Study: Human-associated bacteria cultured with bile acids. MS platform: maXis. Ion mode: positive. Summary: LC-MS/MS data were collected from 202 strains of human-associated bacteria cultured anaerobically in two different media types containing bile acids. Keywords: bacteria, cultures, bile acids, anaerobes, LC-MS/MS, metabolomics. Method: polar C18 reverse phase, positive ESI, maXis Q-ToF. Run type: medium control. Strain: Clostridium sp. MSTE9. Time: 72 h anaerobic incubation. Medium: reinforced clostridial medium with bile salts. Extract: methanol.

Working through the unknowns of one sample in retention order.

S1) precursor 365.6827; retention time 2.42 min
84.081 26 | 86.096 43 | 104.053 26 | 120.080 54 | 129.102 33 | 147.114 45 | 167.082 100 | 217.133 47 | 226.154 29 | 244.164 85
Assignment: Fragments with one fitting formula: 86.096 C5H12N+, 84.081 C5H10N+. Commonly read as 86.096 (leucine or isoleucine immonium), 84.081 (lysine or pipecolate immonium), though other structures fit.

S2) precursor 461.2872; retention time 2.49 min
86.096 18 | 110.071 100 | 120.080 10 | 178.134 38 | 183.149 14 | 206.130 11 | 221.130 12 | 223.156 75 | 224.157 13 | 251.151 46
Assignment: Fragments with one fitting formula: 120.080 C8H10N+, 110.071 C5H8N3+, 86.096 C5H12N+. Commonly read as 110.071 (histidine immonium), 86.096 (leucine or isoleucine immonium), though other structures fit.

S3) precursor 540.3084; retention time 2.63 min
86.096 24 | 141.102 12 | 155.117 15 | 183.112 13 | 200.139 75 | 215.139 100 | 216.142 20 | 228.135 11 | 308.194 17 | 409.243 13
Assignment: Fragments with one fitting formula: 86.096 C5H12N+. Commonly read as 86.096 (leucine or isoleucine immonium), though other structures fit.

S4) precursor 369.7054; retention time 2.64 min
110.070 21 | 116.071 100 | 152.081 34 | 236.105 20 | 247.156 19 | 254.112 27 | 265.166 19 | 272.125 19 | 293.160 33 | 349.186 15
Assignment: Fragments with one fitting formula: 152.081 C7H10N3O+, 116.071 C5H10NO2+.

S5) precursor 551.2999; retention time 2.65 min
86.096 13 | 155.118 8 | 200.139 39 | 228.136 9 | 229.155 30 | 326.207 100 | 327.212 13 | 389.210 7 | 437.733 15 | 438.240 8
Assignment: Fragments with one fitting formula: 155.118 C8H15N2O+, 86.096 C5H12N+.

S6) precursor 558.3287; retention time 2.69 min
126.055 6 (C6H8NO2+) | 129.100 4 | 171.150 10 (C9H19N2O+) | 195.113 5 (C10H15N2O2+) | 199.144 6 (C10H19N2O2+) | 263.139 99 (C14H19N2O3+) | 264.143 12 | 360.191 100 (C19H26N3O4+) | 361.194 21 | 362.201 3
Assignment: Likely CC(C)C(N)C(=O)NC(C(=O)N1CCCC1C(=O)N1CCCC1C(=O)NC(Cc1ccccc1)C(=O)O)C(C)C or a close isomer (C29H43N5O6, [M+H]+). Likely class: Polypeptides. Confidence 0.77.
Candidates for C29H43N5O6 [M+H]+, with the chance of each: 0.77 CC(C)C(N)C(=O)NC(C(=O)N1CCCC1C(=O)N1CCCC1C(=O)NC(Cc1ccccc1)C(=O)O)C(C)C | 0.23 something else

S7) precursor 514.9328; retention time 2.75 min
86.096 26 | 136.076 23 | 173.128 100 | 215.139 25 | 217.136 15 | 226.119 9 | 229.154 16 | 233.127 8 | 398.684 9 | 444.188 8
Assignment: Fragments with one fitting formula: 136.076 C8H10NO+, 86.096 C5H12N+. Commonly read as 136.076 (tyrosine immonium), 86.096 (leucine or isoleucine immonium), though other structures fit.

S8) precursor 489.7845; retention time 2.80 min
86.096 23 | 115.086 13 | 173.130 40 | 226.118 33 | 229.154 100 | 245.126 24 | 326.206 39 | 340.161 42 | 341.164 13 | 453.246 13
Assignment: Fragments with one fitting formula: 115.086 C5H11N2O+, 86.096 C5H12N+. Commonly read as 86.096 (leucine or isoleucine immonium), though other structures fit.

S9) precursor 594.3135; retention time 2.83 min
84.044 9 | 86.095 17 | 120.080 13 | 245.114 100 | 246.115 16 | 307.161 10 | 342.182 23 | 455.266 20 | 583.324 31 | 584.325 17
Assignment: Fragments with one fitting formula: 120.080 C8H10N+, 84.044 C4H6NO+.

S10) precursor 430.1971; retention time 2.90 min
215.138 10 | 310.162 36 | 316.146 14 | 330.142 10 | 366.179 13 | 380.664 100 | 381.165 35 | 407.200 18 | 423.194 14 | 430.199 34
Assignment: Mass differences fit CH2O2 + H2O to 366.179.

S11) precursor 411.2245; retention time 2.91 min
84.043 44 | 86.095 32 | 127.085 45 | 155.081 51 (C7H11N2O2+) | 169.134 100 (C9H17N2O+) | 195.075 42 | 213.086 50 (C9H13N2O4+) | 215.138 43 (C10H19N2O3+) | 272.160 34 (C12H22N3O4+) | 367.233 30 (C18H31N4O4+)
Assignment: Best ion formula, uncertain: C19H31N4O6+. This scan alone may not settle the call. Confidence 0.78.

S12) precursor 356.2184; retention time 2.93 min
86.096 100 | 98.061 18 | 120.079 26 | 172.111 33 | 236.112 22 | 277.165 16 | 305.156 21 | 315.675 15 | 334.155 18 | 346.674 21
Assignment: Best ion formula, uncertain: C17H30N3O5+. This scan alone may not settle the call.

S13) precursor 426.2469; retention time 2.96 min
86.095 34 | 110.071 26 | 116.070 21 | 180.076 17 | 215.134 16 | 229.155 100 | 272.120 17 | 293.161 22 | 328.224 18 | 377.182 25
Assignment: Best ion formula, uncertain: C22H36NO7+. This scan alone may not settle the call. Much of the strong signal is not assigned to this ion.

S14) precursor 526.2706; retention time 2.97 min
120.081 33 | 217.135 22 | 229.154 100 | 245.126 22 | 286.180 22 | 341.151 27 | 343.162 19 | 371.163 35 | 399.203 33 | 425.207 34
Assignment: Fragments with one fitting formula: 120.081 C8H10N+. Commonly read as 120.081 (phenylalanine immonium), though other structures fit.

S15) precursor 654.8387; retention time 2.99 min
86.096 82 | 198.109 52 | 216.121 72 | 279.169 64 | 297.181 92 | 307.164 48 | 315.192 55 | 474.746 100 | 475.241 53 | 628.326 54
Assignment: Fragments with one fitting formula: 86.096 C5H12N+. Commonly read as 86.096 (leucine or isoleucine immonium), though other structures fit.

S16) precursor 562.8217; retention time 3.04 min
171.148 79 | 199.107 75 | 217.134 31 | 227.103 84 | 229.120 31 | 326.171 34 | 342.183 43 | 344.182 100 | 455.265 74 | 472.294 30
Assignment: No confident match or formula.

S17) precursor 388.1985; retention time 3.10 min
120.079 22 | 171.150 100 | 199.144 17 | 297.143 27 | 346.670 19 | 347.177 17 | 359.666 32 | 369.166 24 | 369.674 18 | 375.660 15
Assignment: Fragments with one fitting formula: 171.150 C9H19N2O+.

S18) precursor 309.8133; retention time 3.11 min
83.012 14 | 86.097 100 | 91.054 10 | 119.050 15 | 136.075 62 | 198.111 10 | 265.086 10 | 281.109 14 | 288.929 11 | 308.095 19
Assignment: Fragments with one fitting formula: 91.054 C7H7+, 86.097 C5H12N+, 83.012 C4H3O2+. Commonly read as 86.097 (leucine or isoleucine immonium), though other structures fit.

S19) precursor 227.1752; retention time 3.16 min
84.962 8 | 86.096 100 (C5H12N+) | 114.092 18 (C6H12NO+) | 137.131 6 | 154.158 16 (C10H20N+) | 155.165 6 | 182.155 10 (C11H20NO+) | 196.991 4 | 199.177 7 | 227.175 7 (C12H23N2O2+ precursor)
Assignment: The ion is C12H23N2O2+. Likely class: Carboxylic acids and derivatives. This scan alone may not settle the call. Confidence 0.96.

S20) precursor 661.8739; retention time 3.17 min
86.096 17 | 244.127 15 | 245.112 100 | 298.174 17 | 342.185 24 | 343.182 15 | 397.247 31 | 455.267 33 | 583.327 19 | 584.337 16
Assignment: Fragments with one fitting formula: 86.096 C5H12N+. Commonly read as 86.096 (leucine or isoleucine immonium), though other structures fit.

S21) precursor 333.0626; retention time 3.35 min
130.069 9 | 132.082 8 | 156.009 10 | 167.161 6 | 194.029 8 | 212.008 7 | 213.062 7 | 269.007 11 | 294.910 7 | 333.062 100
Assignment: The ion is C12H14N4NaO4S+. Another ion of the same compound would help confirm this.

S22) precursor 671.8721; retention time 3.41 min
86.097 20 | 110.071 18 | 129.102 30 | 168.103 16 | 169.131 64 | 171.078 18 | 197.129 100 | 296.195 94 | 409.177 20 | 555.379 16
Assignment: Fragments with one fitting formula: 168.103 C9H14NO2+, 86.097 C5H12N+. Commonly read as 86.097 (leucine or isoleucine immonium), though other structures fit.

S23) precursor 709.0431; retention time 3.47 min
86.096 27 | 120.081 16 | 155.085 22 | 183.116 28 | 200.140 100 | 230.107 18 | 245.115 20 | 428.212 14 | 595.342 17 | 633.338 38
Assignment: Fragments with one fitting formula: 155.085 C12H11+, 120.081 C8H10N+, 86.096 C5H12N+. Commonly read as 120.081 (phenylalanine immonium), 86.096 (leucine or isoleucine immonium), though other structures fit.

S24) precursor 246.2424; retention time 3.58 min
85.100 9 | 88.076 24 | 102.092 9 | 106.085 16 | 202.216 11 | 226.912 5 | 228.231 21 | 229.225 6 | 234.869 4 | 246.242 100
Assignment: Likely formula C14H31NO2 ([M+H]+, ion C14H32NO2+).

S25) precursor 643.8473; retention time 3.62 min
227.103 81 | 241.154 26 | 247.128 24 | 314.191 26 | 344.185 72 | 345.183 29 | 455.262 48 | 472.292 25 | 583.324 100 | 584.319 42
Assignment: Not annotated.

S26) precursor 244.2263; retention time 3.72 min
103.052 9 | 132.967 8 | 133.928 17 | 169.057 13 | 182.955 9 | 194.902 9 | 195.033 10 | 226.217 100 (C14H28NO+) | 232.938 10 | 242.149 19
Assignment: Best ion formula, uncertain: C14H30NO2+. Confidence 0.70.

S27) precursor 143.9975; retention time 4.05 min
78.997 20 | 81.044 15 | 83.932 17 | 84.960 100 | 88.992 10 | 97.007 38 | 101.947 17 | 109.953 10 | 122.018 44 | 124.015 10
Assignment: No confident match or formula.

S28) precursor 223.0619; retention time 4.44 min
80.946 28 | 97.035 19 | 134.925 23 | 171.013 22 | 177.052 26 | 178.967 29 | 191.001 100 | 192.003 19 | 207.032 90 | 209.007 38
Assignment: Probably not a sample metabolite as such: iron adduct ion, FeC7H19O4+. This scan alone may not settle the call. Confidence 0.75.

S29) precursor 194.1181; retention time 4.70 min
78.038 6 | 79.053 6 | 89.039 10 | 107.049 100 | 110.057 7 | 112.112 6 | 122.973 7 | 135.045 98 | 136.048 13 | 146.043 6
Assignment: The ion is C11H16NO2+. This scan alone may not settle the call.

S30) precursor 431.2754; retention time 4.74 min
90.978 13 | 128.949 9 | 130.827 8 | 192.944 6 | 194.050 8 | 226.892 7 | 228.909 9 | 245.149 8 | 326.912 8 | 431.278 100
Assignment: Best ion formula, uncertain: C24H40NaO5+. This scan alone may not settle the call.

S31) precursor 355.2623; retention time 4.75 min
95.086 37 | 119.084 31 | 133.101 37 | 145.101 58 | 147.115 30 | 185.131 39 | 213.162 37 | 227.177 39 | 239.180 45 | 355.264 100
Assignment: The ion is C24H35O2+.

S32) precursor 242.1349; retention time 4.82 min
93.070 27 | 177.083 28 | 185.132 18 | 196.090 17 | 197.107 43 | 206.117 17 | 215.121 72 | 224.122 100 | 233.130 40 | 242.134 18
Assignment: Unknown.

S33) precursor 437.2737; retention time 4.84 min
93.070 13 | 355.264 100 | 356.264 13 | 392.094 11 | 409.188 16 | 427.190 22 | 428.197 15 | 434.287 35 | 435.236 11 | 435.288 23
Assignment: Best ion formula, uncertain: C25H41O4S+. This scan alone may not settle the call. Much of the strong signal is not assigned to this ion.

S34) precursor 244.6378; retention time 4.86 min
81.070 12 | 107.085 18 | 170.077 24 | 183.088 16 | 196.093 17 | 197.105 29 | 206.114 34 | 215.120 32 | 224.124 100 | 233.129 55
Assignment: Unassigned.
